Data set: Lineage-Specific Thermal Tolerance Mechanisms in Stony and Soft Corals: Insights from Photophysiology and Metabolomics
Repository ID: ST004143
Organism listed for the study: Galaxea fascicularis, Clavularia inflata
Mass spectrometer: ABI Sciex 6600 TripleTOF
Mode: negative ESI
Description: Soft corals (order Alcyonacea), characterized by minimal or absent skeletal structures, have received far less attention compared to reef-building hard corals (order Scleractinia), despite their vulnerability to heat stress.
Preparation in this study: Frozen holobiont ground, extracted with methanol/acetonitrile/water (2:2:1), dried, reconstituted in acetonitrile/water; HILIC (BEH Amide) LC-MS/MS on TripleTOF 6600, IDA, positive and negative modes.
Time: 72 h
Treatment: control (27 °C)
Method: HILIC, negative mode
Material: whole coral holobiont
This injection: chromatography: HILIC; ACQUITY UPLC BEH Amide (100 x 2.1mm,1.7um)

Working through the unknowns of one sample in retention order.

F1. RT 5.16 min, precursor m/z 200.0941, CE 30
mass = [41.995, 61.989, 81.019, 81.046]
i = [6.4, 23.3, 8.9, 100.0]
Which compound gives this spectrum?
Tentative composition C9H14NO4-. This scan alone may not settle the call. Much of the strong signal is not assigned to this ion.

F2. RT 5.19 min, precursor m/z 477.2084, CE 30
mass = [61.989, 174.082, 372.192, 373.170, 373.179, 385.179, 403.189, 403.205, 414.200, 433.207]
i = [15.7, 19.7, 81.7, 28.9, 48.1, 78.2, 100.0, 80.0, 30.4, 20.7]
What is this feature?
Neutral losses: C2H2O3 to 403.205. Ranked ion formulas (unconfirmed): C20H33N2O11-, score 0.17. The spectrum may be mixed.

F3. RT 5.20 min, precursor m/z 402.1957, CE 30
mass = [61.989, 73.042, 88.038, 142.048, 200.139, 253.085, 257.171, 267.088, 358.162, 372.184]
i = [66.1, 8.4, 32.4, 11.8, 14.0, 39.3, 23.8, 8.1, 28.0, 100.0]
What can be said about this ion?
Neutral losses: CH2O to 372.184. Fragments with one fitting formula: 73.042 C2H5N2O-. The spectrum may be mixed.

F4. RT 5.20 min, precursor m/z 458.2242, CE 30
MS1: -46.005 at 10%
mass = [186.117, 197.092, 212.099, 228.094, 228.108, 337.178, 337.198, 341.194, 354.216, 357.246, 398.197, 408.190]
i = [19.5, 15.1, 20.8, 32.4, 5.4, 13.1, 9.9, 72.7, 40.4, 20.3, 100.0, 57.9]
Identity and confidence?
No confident match or formula.

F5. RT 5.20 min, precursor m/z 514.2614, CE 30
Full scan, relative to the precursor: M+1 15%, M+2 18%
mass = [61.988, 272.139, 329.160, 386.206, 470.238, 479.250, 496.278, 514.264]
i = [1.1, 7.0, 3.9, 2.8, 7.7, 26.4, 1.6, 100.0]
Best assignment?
Ranked ion formulas (unconfirmed): C25H40NO10-, score 0.18.

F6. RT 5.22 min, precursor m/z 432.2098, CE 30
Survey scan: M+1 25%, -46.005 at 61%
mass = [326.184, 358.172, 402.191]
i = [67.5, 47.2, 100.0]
assignment = ["", "C14H24N5O6-", ""]
Identity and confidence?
Tentative composition C17H30N5O8-. Another ion of the same compound would help confirm this. Confidence 0.60.

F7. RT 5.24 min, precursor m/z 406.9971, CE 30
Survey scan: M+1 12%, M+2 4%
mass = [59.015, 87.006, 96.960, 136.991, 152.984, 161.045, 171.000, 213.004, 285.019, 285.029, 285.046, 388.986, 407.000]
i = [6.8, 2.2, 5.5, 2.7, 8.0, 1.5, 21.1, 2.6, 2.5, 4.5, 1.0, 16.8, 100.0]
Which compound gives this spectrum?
Neutral losses: H2O to 388.986. Fragments with one fitting formula: 59.015 C2H3O2-.

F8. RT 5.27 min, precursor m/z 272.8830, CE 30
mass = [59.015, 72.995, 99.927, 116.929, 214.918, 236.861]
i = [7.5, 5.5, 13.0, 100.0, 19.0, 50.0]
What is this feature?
Neutral losses: 2 H2O to 236.861. Fragments with one fitting formula: 59.015 C2H3O2-.

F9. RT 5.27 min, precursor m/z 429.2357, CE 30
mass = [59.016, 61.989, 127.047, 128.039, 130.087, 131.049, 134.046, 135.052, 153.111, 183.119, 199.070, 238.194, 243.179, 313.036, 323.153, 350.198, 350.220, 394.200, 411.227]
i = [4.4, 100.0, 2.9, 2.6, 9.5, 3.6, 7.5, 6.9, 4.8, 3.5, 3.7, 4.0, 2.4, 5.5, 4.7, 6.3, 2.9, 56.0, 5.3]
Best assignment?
Neutral losses: H2O + NH3 to 394.200. Ranked ion formulas (unconfirmed): C19H33N4O7-, score 0.12. The spectrum may be mixed.

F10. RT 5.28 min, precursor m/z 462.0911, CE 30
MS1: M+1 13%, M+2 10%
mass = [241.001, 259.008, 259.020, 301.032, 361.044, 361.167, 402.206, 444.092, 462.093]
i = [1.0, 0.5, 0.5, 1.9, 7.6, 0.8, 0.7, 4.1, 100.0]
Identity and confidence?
Tentative composition C14H24NO14S-. This scan alone may not settle the call. Confidence 0.76.
Ranked candidates for C14H25NO14S [M-H]-: CC(=O)NC(C=O)C(O)C(OS(=O)(=O)OC(C=O)C(O)C(O)C(O)CO)C(O)CO, p=0.30 | CC(=O)NC(C=O)C(O)C(OC1OC(CO)C(O)C(O)C1O)C(O)COS(=O)(=O)O (in silico), p=0.03 | other, p=0.67

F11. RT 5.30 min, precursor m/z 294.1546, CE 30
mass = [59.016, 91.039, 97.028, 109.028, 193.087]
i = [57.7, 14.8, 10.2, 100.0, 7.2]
assignment = ["", "C3H7O3-", "C5H5O2-", "C6H5O2-", "C11H13O3-"]
Identity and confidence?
Tentative composition C12H24NO7-. Another ion of the same compound would help confirm this. Confidence 0.60.

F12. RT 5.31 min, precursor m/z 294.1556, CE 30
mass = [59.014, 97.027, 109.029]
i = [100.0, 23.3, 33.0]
assignment = ["C2H3O2-", "", "C6H5O2-"]
Best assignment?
Tentative composition C12H24NO7-. Another ion of the same compound would help confirm this. Confidence 0.77.

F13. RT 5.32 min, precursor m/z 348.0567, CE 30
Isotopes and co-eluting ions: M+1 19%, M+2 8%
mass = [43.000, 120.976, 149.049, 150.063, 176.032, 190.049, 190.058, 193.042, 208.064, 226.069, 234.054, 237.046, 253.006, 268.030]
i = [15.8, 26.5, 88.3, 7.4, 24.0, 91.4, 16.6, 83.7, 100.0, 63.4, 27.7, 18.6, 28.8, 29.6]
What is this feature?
Ranked ion formulas (unconfirmed): C15H15N3O3PS-, score 0.15.

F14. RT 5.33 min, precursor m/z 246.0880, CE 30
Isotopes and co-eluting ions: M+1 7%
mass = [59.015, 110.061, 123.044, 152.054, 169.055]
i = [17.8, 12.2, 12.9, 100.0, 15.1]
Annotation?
Tentative composition C10H14NO6-. What was isolated is the M+2 isotope of that ion.

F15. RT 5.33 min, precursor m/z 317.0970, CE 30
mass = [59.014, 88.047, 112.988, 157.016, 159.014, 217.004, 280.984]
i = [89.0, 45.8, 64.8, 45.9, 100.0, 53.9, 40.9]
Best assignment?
Tentative composition C15H18NaO6-. Another ion of the same compound would help confirm this. Much of the strong signal is not assigned to this ion. The spectrum may be mixed.
